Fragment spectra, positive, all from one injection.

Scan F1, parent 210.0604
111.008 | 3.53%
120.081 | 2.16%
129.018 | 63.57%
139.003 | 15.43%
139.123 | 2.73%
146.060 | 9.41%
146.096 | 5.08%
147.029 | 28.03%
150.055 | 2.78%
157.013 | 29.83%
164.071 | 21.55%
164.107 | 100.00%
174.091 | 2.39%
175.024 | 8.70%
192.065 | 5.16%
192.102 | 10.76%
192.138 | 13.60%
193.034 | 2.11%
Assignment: Composition C6H12NO7+; not identified further. This scan alone may not settle the call. Observed at 34 s.

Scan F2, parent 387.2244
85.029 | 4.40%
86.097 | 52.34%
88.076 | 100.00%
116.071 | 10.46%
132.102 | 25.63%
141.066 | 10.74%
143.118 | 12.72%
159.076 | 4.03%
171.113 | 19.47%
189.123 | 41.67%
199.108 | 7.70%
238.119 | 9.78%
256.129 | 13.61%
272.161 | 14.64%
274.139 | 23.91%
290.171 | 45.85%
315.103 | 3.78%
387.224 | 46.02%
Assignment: Tentative composition C17H31N4O6+. (p = 0.61). Observed at 86 s.
Peaks:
387.224 = C17H31N4O6+ (precursor)
290.171 = C12H24N3O5+ (loss of C5H7NO)
274.139 = C11H20N3O5+ (loss of C6H11NO)
272.161 = C12H22N3O4+ (loss of C5H9NO2)
256.129 = C11H18N3O4+ (loss of C6H13NO2)
238.119 = C11H16N3O3+ (loss of C6H15NO3)
199.108 = C9H15N2O3+ (loss of C8H16N2O3)
189.123 = C8H17N2O3+ (loss of C9H14N2O3)
171.113 = C8H15N2O2+
159.076 = C6H11N2O3+
143.118 = C7H15N2O+
141.066 = C6H9N2O2+
132.102 = C6H14NO2+
116.071 = C5H10NO2+
88.076 = C4H10NO+
86.097 = C5H12N+
85.029 = C4H5O2+
Structure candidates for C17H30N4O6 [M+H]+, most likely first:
CCC(C)C(NC(=O)CNC(=O)C(NC(=O)C1CCCN1)C(C)O)C(=O)O (in silico) 0.06
CC(C)CC(NC(=O)CNC(=O)C(NC(=O)C1CCCN1)C(C)O)C(=O)O (in silico) 0.05
none of these 0.89

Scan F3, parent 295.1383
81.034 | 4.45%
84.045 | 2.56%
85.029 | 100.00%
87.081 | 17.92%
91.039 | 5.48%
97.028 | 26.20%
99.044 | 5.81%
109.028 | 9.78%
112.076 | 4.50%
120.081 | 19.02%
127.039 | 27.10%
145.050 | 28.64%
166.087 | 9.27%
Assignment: Low-mass fragments fit 120.081 C8H10N+, 99.044 C5H7O2+, 91.039 C3H7O3+, 87.081 C5H11O+, 85.029 C4H5O2+. Possible markers: 120.081 (phenylalanine immonium). Tentative formulas, best first: C12H23O8+ (score 0.15, explains 77%). Observed at 92 s.

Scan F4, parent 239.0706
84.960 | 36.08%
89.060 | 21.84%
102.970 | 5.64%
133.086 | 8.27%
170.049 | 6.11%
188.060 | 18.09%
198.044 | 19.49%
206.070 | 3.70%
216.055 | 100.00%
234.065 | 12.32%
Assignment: Probably not a sample metabolite as such: calcium adduct ion, CaC9H15N2O3+. (p = 0.63). Observed at 64 s.

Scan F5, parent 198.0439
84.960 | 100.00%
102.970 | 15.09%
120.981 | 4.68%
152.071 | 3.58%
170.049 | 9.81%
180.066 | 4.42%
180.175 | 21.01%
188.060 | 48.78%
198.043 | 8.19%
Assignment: Probably not a sample metabolite as such: calcium adduct ion, CaC7H12NO3+. (p = 0.63). Observed at 63 s.

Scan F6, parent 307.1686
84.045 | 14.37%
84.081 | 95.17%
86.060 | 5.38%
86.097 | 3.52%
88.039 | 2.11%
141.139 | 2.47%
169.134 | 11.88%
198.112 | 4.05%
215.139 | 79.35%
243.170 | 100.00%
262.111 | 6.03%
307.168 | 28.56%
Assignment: Tentative formulas, best first: C13H27N2O4S+ (score 0.77, explains 98%). Top candidate: [M+H]+ of C13H26N2O4S. Assuming C13H27N2O4S+: fragment formulas: 262.111 C11H20NO4S+, 243.170 C12H23N2O3+, 215.139 C10H19N2O3+, 198.112 C10H16NO3+, 169.134 C9H17N2O+, 86.060 C4H8NO+, 84.081 C5H10N+, 84.045 C4H6NO+. Observed at 72 s.

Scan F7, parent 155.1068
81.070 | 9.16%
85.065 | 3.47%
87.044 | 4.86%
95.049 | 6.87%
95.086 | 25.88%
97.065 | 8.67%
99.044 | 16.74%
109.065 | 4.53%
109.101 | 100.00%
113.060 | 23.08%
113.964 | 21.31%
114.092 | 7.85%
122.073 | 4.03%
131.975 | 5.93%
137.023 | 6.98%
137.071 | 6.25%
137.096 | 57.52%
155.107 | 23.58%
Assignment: Ion C9H15O2+, likely [M+H]+ of C9H14O2; structure open. This scan alone may not settle the call. (p = 0.92). Observed at 89 s.
Peaks:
155.107 = C9H15O2+ (precursor)
137.096 = C9H13O+ (loss of H2O)
113.060 = C6H9O2+ (loss of C3H6)
109.101 = C8H13+ (loss of CH2O2)
109.065 = C7H9O+ (loss of C2H6O)
99.044 = C5H7O2+ (loss of C4H8)
97.065 = C6H9O+ (loss of C3H6O)
95.086 = C7H11+ (loss of C2H4O2)
95.049 = C6H7O+ (loss of C3H8O)
87.044 = C4H7O2+ (loss of C5H8)
81.070 = C6H9+ (loss of C3H6O2)
Structure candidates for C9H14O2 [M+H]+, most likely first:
2-nonen-4-olide, CCCCCC1C=CC(=O)O1 0.39
2-butan-2-yl-2,3-dihydropyran-6-one, CCC(C)C1CC=CC(=O)O1 0.05
2-butyl-3-methyl-2H-furan-5-one, CCCCC1OC(=O)C=C1C 0.03
none of these 0.53

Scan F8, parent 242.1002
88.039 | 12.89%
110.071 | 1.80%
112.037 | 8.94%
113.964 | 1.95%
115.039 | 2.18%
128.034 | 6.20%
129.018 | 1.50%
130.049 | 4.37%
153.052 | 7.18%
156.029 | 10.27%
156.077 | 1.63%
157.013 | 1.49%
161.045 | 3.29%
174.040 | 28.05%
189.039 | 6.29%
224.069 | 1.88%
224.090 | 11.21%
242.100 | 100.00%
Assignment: Composition C9H17NNaO5+; not identified further. (p = 0.97). Observed at 37 s.
Peaks:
242.100 = C9H17NNaO5+ (precursor)
224.090 = C9H15NNaO4+ (loss of H2O)
161.045 = C6H9O5+ (loss of C3H8NNa)
153.052 = C6H10NaO3+ (loss of C3H7NO2)
130.049 = C5H8NO3+ (loss of C4H9NaO2)
129.018 = C5H5O4+ (loss of C4H12NNaO)
128.034 = C5H6NO3+ (loss of C4H11NaO2)
115.039 = C5H7O3+ (loss of C4H10NNaO2)
112.037 = C3H7NNaO2+ (loss of C6H10O3)
88.039 = C3H6NO2+ (loss of C6H11NaO3)

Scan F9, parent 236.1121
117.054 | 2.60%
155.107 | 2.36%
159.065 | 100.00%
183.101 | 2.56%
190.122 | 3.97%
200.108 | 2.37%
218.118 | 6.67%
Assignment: [M+NH4]+ of C9H14O6, probably triacetin, CC(=O)OCC(COC(C)=O)OC(C)=O. (p = 0.81). Observed at 39 s.
Peaks:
159.065 = C7H11O4+ (loss of C2H7NO2)
Structure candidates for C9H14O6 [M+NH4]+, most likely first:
triacetin, CC(=O)OCC(COC(C)=O)OC(C)=O 0.81
1,1-diacetyloxypropan-2-yl acetate, CC(=O)OC(C)C(OC(C)=O)OC(C)=O 0.04
none of these 0.15

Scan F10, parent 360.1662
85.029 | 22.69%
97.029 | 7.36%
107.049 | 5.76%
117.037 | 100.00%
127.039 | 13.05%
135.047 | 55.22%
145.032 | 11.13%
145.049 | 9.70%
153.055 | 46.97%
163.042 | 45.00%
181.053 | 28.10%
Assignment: Tentative composition C16H26NO8+. The call may need more than this one scan. Much of the strong signal is not assigned to this ion. Observed at 46 s.

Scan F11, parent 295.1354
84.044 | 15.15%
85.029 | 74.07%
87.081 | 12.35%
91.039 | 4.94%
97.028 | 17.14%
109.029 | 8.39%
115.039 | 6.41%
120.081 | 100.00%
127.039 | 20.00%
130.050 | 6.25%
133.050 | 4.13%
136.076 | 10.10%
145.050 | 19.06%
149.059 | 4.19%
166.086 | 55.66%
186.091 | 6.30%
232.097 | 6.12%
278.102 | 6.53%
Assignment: Low-mass fragments fit 127.039 C6H7O3+, 115.039 C5H7O3+, 109.029 C6H5O2+, 97.028 C5H5O2+, 87.081 C5H11O+, 85.029 C4H5O2+, 84.044 C4H6NO+. Possible markers: 84.044 (glutamate or glutamine fragment). Observed at 93 s.

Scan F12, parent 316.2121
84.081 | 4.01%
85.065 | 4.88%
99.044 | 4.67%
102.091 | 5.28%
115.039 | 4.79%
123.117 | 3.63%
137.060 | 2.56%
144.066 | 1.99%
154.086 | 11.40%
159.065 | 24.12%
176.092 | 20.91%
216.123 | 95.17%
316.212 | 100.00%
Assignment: Tentatively COC(=O)CCC(=O)OCCN1C(C)(C)CC(O)CC1(C)C (C16H29NO5, [M+H]+). (p = 0.66). Observed at 90 s.
Peaks:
316.212 = C16H30NO5+ (precursor)
216.123 = C10H18NO4+ (loss of C6H12O)
176.092 = C7H14NO4+ (loss of C9H16O)
159.065 = C7H11O4+ (loss of C9H19NO)
154.086 = C8H12NO2+ (loss of C8H18O3)
115.039 = C5H7O3+
102.091 = C5H12NO+
99.044 = C5H7O2+
85.065 = C5H9O+
84.081 = C5H10N+
Structure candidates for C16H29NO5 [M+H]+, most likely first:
COC(=O)CCC(=O)OCCN1C(C)(C)CC(O)CC1(C)C 0.66
C=C(CC(=O)OC)OOCCN1C(C)(C)CC(O)CC1(C)C 0.06
COC(=O)CCC(=O)OCCN1C(C)(C)CCC(O)C1(C)C 0.03
none of these 0.25

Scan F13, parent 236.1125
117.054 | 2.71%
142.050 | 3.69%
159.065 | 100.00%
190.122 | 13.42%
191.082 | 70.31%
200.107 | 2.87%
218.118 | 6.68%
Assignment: Tentative composition C9H18NO6+. This scan alone may not settle the call. (p = 0.87). Observed at 70 s.
Peaks:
159.065 = C7H11O4+ (loss of C2H7NO2)
Structure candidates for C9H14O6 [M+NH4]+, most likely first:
triacetin, CC(=O)OCC(COC(C)=O)OC(C)=O 0.39
none of these 0.61

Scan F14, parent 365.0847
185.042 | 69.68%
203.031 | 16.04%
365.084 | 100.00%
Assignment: [M+Na]+ of C15H18O9; a weak lead is Caffeic acid hexoside, O=C(C=Cc1ccc(O)c(O)c1)OC1OC(CO)C(O)C(O)C1O or something close to it. (p = 0.60). Observed at 82 s.
Peaks:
365.084 = C15H18NaO9+ (precursor)
203.031 = C9H8NaO4+ (loss of C6H10O5)
185.042 = C6H10NaO5+ (loss of C9H8O4)
Structure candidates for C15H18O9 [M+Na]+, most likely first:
Caffeic acid hexoside, O=C(C=Cc1ccc(O)c(O)c1)OC1OC(CO)C(O)C(O)C1O 0.28
Caffeic acid 3-glucoside, O=C(O)C=Cc1ccc(O)c(OC2OC(CO)C(O)C(O)C2O)c1 0.06
Glucocaffeic acid, O=C(O)C=Cc1ccc(OC2OC(CO)C(O)C(O)C2O)c(O)c1 0.06
O=C(O)C(=Cc1ccc(O)cc1)OC1OC(CO)C(O)C(O)C1O 0.05
none of these 0.55

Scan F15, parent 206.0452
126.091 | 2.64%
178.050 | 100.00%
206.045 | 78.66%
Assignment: Ion C10H8NO4+, likely [M+H]+ of C10H7NO4; structure open. (p = 0.78). Observed at 57 s.
Peaks:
206.045 = C10H8NO4+ (precursor)
178.050 = C9H8NO3+ (loss of CO)
Structure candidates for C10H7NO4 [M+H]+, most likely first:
xanthurenic acid, O=C(O)c1cc(O)c2cccc(O)c2n1 0.41
none of these 0.59

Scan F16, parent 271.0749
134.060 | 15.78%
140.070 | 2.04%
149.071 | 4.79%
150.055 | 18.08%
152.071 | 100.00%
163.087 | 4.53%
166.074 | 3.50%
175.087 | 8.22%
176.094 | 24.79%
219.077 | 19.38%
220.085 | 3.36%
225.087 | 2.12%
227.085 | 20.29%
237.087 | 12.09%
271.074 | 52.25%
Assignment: Tentatively Cc1ncc(CO)c(C2NC(C(=O)O)CS2)c1O (C11H14N2O4S, [M+H]+). Likely class: Carboxylic acids and derivatives. (p = 0.55). Observed at 32 s.
Peaks:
271.074 = C11H15N2O4S+ (precursor)
237.087 = C11H13N2O4+ (loss of H2S)
227.085 = C10H15N2O2S+ (loss of CO2)
219.077 = C11H11N2O3+ (loss of H4OS)
176.094 = C10H12N2O+•
175.087 = C10H11N2O+ (loss of CH4O3S)
163.087 = C9H11N2O+ (loss of C2H4O3S)
152.071 = C8H10NO2+ (loss of C3H5NO2S)
150.055 = C8H8NO2+ (loss of C3H7NO2S)
149.071 = C8H9N2O+ (loss of C3H6O3S)
134.060 = C8H8NO+ (loss of C3H7NO3S)
Structure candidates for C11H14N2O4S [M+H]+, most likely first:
Cc1ncc(CO)c(C2NC(C(=O)O)CS2)c1O 0.55
Cc1ncc(CO)c(C=NC(CS)C(=O)O)c1O (in silico) 0.07
none of these 0.38

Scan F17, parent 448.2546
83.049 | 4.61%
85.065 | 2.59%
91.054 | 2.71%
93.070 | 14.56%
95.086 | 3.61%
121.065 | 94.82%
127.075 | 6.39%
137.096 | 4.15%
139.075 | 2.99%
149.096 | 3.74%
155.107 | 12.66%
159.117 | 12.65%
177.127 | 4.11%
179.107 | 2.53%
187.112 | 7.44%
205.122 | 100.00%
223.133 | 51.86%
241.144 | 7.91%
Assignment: Tentative composition C21H38NO9+. (p = 0.60). Observed at 88 s.
Peaks:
241.144 = C13H21O4+
223.133 = C13H19O3+
205.122 = C13H17O2+
187.112 = C13H15O+
177.127 = C12H17O+
159.117 = C12H15+
155.107 = C9H15O2+
137.096 = C9H13O+
127.075 = C7H11O2+
121.065 = C8H9O+
93.070 = C7H9+
83.049 = C5H7O+

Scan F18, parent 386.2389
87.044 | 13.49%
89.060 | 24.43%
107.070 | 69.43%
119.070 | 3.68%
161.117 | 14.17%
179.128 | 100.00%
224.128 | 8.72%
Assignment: Tentative formulas, best first: C16H36NO9+ (score 0.72, explains 88%). Top candidate: [M+NH4]+ of C16H32O9. Assuming C16H36NO9+: fragments: 179.128 C8H19O4+, 161.117 C8H17O3+, 107.070 C4H11O3+, 89.060 C4H9O2+, 87.044 C4H7O2+. Observed at 48 s.

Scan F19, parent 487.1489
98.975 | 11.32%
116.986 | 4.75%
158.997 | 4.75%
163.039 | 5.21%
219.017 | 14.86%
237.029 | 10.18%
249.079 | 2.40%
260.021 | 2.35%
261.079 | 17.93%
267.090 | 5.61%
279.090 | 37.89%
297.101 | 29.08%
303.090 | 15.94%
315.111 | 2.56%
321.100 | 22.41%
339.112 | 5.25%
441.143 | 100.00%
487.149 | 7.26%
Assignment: Losses from the precursor: CH2O2 to 441.143. Tentative formulas, best first: C18H33O11P2+ (score 0.13, explains 98%). Observed at 87 s.

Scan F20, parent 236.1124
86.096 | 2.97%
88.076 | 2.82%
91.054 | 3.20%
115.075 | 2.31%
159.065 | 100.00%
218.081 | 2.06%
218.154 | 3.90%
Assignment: [M+NH4]+ of C9H14O6, probably triacetin, CC(=O)OCC(COC(C)=O)OC(C)=O. (p = 0.85). Observed at 93 s.
Peaks:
159.065 = C7H11O4+ (loss of C2H7NO2)
Structure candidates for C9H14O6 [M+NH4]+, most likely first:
triacetin, CC(=O)OCC(COC(C)=O)OC(C)=O 0.85
1,1-diacetyloxypropan-2-yl acetate, CC(=O)OC(C)C(OC(C)=O)OC(C)=O 0.04
none of these 0.11

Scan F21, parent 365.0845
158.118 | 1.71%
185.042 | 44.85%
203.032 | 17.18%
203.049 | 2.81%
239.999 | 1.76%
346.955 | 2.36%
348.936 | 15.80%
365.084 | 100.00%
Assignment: [M+Na]+ of C15H18O9; a weak lead is Caffeic acid hexoside, O=C(C=Cc1ccc(O)c(O)c1)OC1OC(CO)C(O)C(O)C1O or something close to it. (p = 0.68). Observed at 93 s.
Peaks:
365.084 = C15H18NaO9+ (precursor)
203.032 = C9H8NaO4+ (loss of C6H10O5)
185.042 = C6H10NaO5+ (loss of C9H8O4)
Structure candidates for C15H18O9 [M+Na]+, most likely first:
Caffeic acid hexoside, O=C(C=Cc1ccc(O)c(O)c1)OC1OC(CO)C(O)C(O)C1O 0.31
Glucocaffeic acid, O=C(O)C=Cc1ccc(OC2OC(CO)C(O)C(O)C2O)c(O)c1 0.06
Caffeic acid 3-glucoside, O=C(O)C=Cc1ccc(O)c(OC2OC(CO)C(O)C(O)C2O)c1 0.05
O=C(O)C(=Cc1ccc(O)cc1)OC1OC(CO)C(O)C(O)C1O 0.04
none of these 0.54

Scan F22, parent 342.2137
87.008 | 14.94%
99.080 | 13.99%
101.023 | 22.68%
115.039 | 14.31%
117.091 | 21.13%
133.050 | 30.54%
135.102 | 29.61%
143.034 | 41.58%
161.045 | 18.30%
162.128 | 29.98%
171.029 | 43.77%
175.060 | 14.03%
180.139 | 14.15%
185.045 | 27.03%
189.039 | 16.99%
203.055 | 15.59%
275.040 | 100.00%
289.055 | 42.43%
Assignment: Low-mass fragments fit 162.128 C11H16N+, 135.102 C6H15O3+, 117.091 C6H13O2+, 115.039 C5H7O3+, 101.023 C4H5O3+, 99.080 C6H11O+, 87.008 C3H3O3+. Observed at 34 s.

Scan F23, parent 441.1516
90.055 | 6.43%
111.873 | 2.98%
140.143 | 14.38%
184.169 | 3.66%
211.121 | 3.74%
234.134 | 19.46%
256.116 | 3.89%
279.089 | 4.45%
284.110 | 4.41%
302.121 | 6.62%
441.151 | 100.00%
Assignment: Tentative composition C19H30KO9+. Another ion of the same compound would help confirm this. Observed at 88 s.

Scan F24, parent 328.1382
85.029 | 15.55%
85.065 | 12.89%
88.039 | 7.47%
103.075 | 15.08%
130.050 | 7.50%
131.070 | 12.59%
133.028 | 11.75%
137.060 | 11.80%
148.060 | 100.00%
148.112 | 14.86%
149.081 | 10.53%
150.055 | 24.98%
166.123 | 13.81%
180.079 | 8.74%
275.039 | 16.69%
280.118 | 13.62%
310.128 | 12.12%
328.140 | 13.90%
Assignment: Losses from the precursor: H2O to 310.128. Tentative formulas, best first: C15H22NO7+ (score 0.76, explains 95%). Top candidate: [M+H]+ of C15H21NO7. Assuming C15H22NO7+: assigned ions: 310.128 C15H20NO6+, 280.118 C14H18NO5+, 166.123 C10H16NO+, 150.055 C8H8NO2+, 149.081 C6H13O4+, 148.112 C10H14N+, 148.060 C5H10NO4+, 137.060 C8H9O2+, 133.028 C8H5O2+, 131.070 C6H11O3+, 130.050 C5H8NO3+, 103.075 C5H11O2+, 88.039 C3H6NO2+, 85.065 C5H9O+, 85.029 C4H5O2+. Observed at 33 s.

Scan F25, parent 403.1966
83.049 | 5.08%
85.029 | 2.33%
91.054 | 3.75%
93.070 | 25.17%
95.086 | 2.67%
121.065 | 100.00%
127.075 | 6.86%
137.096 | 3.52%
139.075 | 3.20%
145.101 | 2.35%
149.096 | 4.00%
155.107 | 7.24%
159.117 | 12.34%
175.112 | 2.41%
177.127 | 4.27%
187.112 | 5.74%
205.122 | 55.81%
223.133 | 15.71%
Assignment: Ion C19H31O9+, likely [M+H]+ of C19H30O9; structure open. (p = 0.84). Observed at 92 s.
Peaks:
223.133 = C13H19O3+ (loss of C6H12O6)
205.122 = C13H17O2+ (loss of C6H14O7)
187.112 = C13H15O+
177.127 = C12H17O+
159.117 = C12H15+
155.107 = C9H15O2+
149.096 = C10H13O+
127.075 = C7H11O2+
121.065 = C8H9O+
93.070 = C7H9+
83.049 = C5H7O+

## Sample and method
Organism: Cucumis melo
Instrument: Q Exactive
Material: leaf 1
Treatment: uninoculated control
Project: bacterized plants
Keywords: Bacterized plants
